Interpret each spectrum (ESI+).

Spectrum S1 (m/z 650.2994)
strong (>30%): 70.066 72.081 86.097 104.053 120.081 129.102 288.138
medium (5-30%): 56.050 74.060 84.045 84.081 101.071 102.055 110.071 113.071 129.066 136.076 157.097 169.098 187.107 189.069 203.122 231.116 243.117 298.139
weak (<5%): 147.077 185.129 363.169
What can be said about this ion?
By mass alone: 169.098 C8H13N2O2+, 157.097 C7H13N2O2+, 136.076 C8H10NO+, 129.102 C6H13N2O+, 129.066 C5H9N2O2+, 120.081 C8H10N+, 113.071 C5H9N2O+, 110.071 C5H8N3+, 102.055 C4H8NO2+, 101.071 C4H9N2O+, 86.097 C5H12N+, 84.081 C5H10N+, 84.045 C4H6NO+, 74.060 C3H8NO+, 72.081 C4H10N+, 70.066 C4H8N+, 56.050 C3H6N+. RT 2.8 min.

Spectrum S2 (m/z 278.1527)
strong (>30%): 56.050 [C3H6N+] 70.065 [C4H8N+] 84.081 [C5H10N+ (C6H14N2O3S lost)] 104.053 [C4H10NS+ (C7H14N2O3 lost)] 129.102 [C6H13N2O+ (C5H11NO2S lost)] 130.086 [C6H12NO2+ (C5H12N2OS lost)] 147.113 [C6H15N2O2+ (C5H9NOS lost)] 278.153 [C11H24N3O3S+ precursor]
medium (5-30%): 61.011 [C2H5S+] 72.081 [C4H10N+] 84.045 [C4H6NO+ (C7H18N2O2S lost)] 86.097 [C5H12N+ (C6H12N2O3S lost)] 101.107 [C5H13N2+ (C6H11NO3S lost)] 102.055 [C4H8NO2+ (C7H16N2OS lost)] 110.071 [C5H8N3+ (C6H16O3S lost)] 116.071 [C5H10NO2+ (C6H14N2OS lost)] 120.081 [C8H10N+ (C3H14N2O3S lost)] 130.050 [C5H8NO3+ (C6H16N2S lost)] 133.032 [C5H9O2S+ (C6H15N3O lost)] 136.076 [C8H10NO+ (C3H14N2O2S lost)] 150.058 [C5H12NO2S+ (C6H12N2O lost)] 175.120 260.145
weak (<5%): 74.060 [C3H8NO+] 85.085 168.066 187.108 [C8H15N2O3+ (C3H9NS lost)] 261.127 [C11H21N2O3S+ (NH3 lost)]
What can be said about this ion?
Tentatively methionyllysine, CSCCC(N)C(=O)NC(CCCCN)C(=O)O or a related isomer (C11H23N3O3S, [M+H]+). Class: Carboxylic acids and derivatives. (p = 0.61). RT 0.5 min.
Ranked candidates for C11H23N3O3S [M+H]+: methionyllysine, CSCCC(N)C(=O)NC(CCCCN)C(=O)O (61%) | not listed (39%)

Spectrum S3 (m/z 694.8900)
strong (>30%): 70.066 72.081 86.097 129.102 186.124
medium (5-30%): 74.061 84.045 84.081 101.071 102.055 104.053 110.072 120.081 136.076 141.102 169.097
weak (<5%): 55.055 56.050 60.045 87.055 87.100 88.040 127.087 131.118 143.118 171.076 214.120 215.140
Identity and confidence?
By mass alone: 141.102 C7H13N2O+, 136.076 C8H10NO+, 129.102 C6H13N2O+, 120.081 C8H10N+, 110.072 C5H8N3+, 102.055 C4H8NO2+, 101.071 C4H9N2O+, 86.097 C5H12N+, 84.081 C5H10N+, 84.045 C4H6NO+, 74.061 C3H8NO+, 72.081 C4H10N+, 70.066 C4H8N+. RT 4.2 min.

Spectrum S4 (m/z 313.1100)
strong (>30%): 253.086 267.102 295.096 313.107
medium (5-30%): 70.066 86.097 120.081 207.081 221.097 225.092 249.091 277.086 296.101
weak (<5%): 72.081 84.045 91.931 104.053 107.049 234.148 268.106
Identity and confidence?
By mass alone: 120.081 C8H10N+, 86.097 C5H12N+, 70.066 C4H8N+. RT 3.3 min.

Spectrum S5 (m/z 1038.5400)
strong (>30%): 70.066 [C4H8N+] 86.097 [C5H12N+] 185.129 [C9H17N2O2+] 201.123 [C9H17N2O3+] 300.156
medium (5-30%): 72.081 [C4H10N+] 73.930 84.044 [C4H6NO+] 120.081 [C8H10N+] 155.082 [C7H11N2O2+] 157.134 [C8H17N2O+] 172.083 [C5H10N5O2+] 197.129 215.140 [C10H19N2O3+] 229.120 [C11H13N6+] 243.134 [C11H19N2O4+] 424.320 542.282
weak (<5%): 66.975
What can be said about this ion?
C48H80N9O12S2+; most likely C24H38N4O6S as [2M+NH4]+. No structure assigned. This ion alone may not settle the call. (p = 0.75). RT 3.4 min.

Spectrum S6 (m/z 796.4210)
strong (>30%): 70.066 [C4H8N+] 72.081 [C4H10N+] 84.081 [C5H10N+] 86.097 [C5H12N+] 120.081 [C8H10N+]
medium (5-30%): 84.045 [C4H6NO+] 101.071 [C4H9N2O+] 102.055 [C4H8NO2+] 104.053 110.072 [C5H8N3+] 129.103 [C6H13N2O+] 136.076 [C8H10NO+] 143.118 [C7H15N2O+] 201.124 [C9H17N2O3+] 649.353 [C29H50N6NaO9+ (C9H9NO lost)] 796.425 [C38H59N7NaO10+ precursor]
weak (<5%): 56.050 [C3H6N+] 69.070 [C5H9+] 155.081 [C7H11N2O2+] 157.062 183.150 [C10H19N2O+] 211.146 215.138 228.171 242.152 [C14H21NNaO+] 380.016 451.254 657.475
What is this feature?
C38H59N7NaO10+; most likely C38H59N7O10 as [M+Na]+. No structure assigned. This ion alone may not settle the call. (p = 0.77). RT 3.7 min.

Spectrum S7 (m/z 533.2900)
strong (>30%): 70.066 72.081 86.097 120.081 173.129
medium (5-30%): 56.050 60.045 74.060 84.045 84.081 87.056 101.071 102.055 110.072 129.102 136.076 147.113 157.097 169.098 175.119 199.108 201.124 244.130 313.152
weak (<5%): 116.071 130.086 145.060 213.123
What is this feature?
By mass alone: 173.129 C8H17N2O2+, 169.098 C8H13N2O2+, 147.113 C6H15N2O2+, 136.076 C8H10NO+, 129.102 C6H13N2O+, 120.081 C8H10N+, 110.072 C5H8N3+, 102.055 C4H8NO2+, 101.071 C4H9N2O+, 87.056 C3H7N2O+, 86.097 C5H12N+, 84.081 C5H10N+, 84.045 C4H6NO+, 74.060 C3H8NO+, 72.081 C4H10N+, 70.066 C4H8N+, 60.045 C2H6NO+, 56.050 C3H6N+. Ranked ion formulas (unconfirmed): C27H42N4O5P+ 0.17. RT 2.4 min.

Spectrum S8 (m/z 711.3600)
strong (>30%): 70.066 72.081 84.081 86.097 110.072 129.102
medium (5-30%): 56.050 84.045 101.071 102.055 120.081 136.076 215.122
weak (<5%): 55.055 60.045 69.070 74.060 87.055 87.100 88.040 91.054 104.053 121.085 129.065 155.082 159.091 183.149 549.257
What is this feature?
By mass alone: 136.076 C8H10NO+, 129.102 C6H13N2O+, 120.081 C8H10N+, 110.072 C5H8N3+, 102.055 C4H8NO2+, 101.071 C4H9N2O+, 86.097 C5H12N+, 84.081 C5H10N+, 84.045 C4H6NO+, 72.081 C4H10N+, 70.066 C4H8N+, 56.050 C3H6N+. RT 4.3 min.

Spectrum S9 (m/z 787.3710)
strong (>30%): 70.066 [C4H8N+] 72.081 [C4H10N+] 86.097 [C5H12N+] 120.081 [C8H10N+] 169.134 [C9H17N2O+] 217.138 [C10H21N2OS+]
medium (5-30%): 56.050 [C3H6N+] 74.060 [C3H8NO+] 84.045 [C4H6NO+] 84.081 [C5H10N+] 101.071 [C4H9N2O+] 102.055 [C4H8NO2+] 104.053 [C4H10NS+] 110.071 [C5H8N3+] 129.102 [C6H13N2O+] 136.076 [C8H10NO+] 159.092 [C10H11N2+] 166.087 [C9H12NO2+] 213.088 245.131 249.124 [C13H17N2O3+] 251.122 [C13H19N2OS+] 267.135 277.119 [C14H17N2O4+] 360.157 378.168 392.202
weak (<5%): 171.114 [C8H15N2O2+]
What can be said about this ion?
Tentative composition C38H55N6O10S+. (p = 0.65). RT 3.6 min.

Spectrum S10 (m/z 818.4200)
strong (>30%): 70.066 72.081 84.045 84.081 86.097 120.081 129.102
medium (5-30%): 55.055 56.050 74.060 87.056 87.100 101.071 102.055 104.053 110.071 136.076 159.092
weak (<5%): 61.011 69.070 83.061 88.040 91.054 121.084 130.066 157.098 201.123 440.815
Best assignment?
By mass alone: 159.092 C10H11N2+, 136.076 C8H10NO+, 129.102 C6H13N2O+, 120.081 C8H10N+, 110.071 C5H8N3+, 102.055 C4H8NO2+, 101.071 C4H9N2O+, 87.056 C3H7N2O+, 86.097 C5H12N+, 84.081 C5H10N+, 84.045 C4H6NO+, 74.060 C3H8NO+, 72.081 C4H10N+, 70.066 C4H8N+, 56.050 C3H6N+, 55.055 C4H7+. RT 4.3 min.

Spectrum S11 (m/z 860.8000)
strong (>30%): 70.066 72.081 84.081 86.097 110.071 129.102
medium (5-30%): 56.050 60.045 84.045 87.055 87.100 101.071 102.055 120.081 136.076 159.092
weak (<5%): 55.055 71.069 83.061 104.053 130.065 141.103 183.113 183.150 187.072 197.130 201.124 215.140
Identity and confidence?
By mass alone: 159.092 C10H11N2+, 136.076 C8H10NO+, 129.102 C6H13N2O+, 120.081 C8H10N+, 110.071 C5H8N3+, 102.055 C4H8NO2+, 101.071 C4H9N2O+, 87.055 C3H7N2O+, 86.097 C5H12N+, 84.081 C5H10N+, 84.045 C4H6NO+, 72.081 C4H10N+, 70.066 C4H8N+, 60.045 C2H6NO+, 56.050 C3H6N+. RT 4.4 min.

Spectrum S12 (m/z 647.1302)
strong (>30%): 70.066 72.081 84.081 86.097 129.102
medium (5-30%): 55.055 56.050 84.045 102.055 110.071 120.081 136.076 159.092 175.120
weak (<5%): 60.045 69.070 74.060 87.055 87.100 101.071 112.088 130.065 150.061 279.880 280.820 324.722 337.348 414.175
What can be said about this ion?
By mass alone: 159.092 C10H11N2+, 136.076 C8H10NO+, 129.102 C6H13N2O+, 120.081 C8H10N+, 110.071 C5H8N3+, 102.055 C4H8NO2+, 86.097 C5H12N+, 84.081 C5H10N+, 84.045 C4H6NO+, 72.081 C4H10N+, 70.066 C4H8N+, 56.050 C3H6N+, 55.055 C4H7+. RT 4.2 min.

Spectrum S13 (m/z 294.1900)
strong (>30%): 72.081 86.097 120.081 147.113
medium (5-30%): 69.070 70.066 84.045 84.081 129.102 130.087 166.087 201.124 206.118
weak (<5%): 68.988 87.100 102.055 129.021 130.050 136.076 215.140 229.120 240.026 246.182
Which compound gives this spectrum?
By mass alone: 147.113 C6H15N2O2+, 130.087 C6H12NO2+, 129.102 C6H13N2O+, 120.081 C8H10N+, 86.097 C5H12N+, 84.081 C5H10N+, 84.045 C4H6NO+, 72.081 C4H10N+, 70.066 C4H8N+, 69.070 C5H9+. Ranked ion formulas (unconfirmed): C17H28NOS+ 0.09; C13H28NO6+ 0.08. RT 1.4 min.

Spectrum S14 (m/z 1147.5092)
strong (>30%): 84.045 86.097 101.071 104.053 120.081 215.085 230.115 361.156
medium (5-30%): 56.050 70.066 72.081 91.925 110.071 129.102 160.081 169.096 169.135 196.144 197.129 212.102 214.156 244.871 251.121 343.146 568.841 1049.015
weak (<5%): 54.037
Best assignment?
By mass alone: 129.102 C6H13N2O+, 120.081 C8H10N+, 110.071 C5H8N3+, 101.071 C4H9N2O+, 86.097 C5H12N+, 84.045 C4H6NO+, 72.081 C4H10N+, 70.066 C4H8N+, 56.050 C3H6N+. RT 3.8 min.

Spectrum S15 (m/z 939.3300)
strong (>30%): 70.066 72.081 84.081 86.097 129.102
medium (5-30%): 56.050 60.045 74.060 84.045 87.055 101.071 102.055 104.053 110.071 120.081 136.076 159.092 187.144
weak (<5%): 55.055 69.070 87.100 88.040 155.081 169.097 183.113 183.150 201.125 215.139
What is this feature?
By mass alone: 159.092 C10H11N2+, 136.076 C8H10NO+, 129.102 C6H13N2O+, 120.081 C8H10N+, 110.071 C5H8N3+, 102.055 C4H8NO2+, 101.071 C4H9N2O+, 87.055 C3H7N2O+, 86.097 C5H12N+, 84.081 C5H10N+, 84.045 C4H6NO+, 74.060 C3H8NO+, 72.081 C4H10N+, 70.066 C4H8N+, 60.045 C2H6NO+, 56.050 C3H6N+. RT 4.5 min.

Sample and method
Organism or sample type: Mus musculus
Acquired on: Q Exactive
Method: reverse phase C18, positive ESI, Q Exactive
Material: colon
Extract: methanol-water (1:1)
Dataset: ABX 3D Mouse Plates 1-16
Accession: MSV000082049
